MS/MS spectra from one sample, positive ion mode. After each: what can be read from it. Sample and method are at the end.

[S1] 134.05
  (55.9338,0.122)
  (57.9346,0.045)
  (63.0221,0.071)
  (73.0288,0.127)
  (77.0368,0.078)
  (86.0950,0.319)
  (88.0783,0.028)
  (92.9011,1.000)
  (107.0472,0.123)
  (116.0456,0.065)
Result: Likely inorganic or metal-containing ion. A better scan would help confirm this. Retention 148 s.

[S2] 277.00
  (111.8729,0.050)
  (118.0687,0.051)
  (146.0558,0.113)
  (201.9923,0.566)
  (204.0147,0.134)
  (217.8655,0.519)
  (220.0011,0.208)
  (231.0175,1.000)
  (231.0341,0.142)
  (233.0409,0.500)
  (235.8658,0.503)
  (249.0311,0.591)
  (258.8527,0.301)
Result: Likely inorganic or metal-containing ion. A better scan would help confirm this. Retention 149 s.

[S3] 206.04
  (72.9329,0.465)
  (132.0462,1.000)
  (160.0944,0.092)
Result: Likely inorganic or metal-containing ion. A better scan would help confirm this. Retention 148 s.

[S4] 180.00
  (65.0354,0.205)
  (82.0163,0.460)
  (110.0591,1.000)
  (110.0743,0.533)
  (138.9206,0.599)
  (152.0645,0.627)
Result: Likely inorganic or metal-containing ion. A better scan would help confirm this. Retention 150 s.

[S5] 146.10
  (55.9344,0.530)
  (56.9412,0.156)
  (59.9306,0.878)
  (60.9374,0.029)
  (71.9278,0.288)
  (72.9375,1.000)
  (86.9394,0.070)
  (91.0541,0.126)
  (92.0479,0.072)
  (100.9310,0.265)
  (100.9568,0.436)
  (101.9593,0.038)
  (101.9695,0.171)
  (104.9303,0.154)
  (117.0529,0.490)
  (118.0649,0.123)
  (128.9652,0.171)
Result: Likely inorganic or metal-containing ion. A better scan would help confirm this. Retention 149 s.

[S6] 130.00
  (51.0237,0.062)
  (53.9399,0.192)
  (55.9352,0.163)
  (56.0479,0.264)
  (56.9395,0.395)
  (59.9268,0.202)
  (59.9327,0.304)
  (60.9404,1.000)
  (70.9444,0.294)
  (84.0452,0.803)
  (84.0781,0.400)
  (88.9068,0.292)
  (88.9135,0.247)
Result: Likely inorganic or metal-containing ion. A better scan would help confirm this. Retention 149 s.

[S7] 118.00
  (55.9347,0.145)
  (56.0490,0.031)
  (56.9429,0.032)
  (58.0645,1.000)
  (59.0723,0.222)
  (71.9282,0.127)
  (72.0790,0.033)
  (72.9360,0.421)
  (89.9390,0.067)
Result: Likely inorganic or metal-containing ion. Retention 149 s.

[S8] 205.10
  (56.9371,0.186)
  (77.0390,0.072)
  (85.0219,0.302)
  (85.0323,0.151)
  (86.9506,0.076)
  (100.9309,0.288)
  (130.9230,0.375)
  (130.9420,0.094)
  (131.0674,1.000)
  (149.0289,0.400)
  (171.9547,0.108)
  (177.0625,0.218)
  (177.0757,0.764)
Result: Likely inorganic or metal-containing ion. A better scan would help confirm this. Retention 149 s.

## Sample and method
Sample origin: Mus musculus
Mass spectrometer: ABI Sciex 5600 TripleTOF
Sample: material: serum; treatment: none (chow diet); genotype: Ahr heterozygous (Ahr+/-); chromatography: Reversed phase; ACQUITY UPLC BEH C18 (100 x 2.1mm,1.7um)
Title: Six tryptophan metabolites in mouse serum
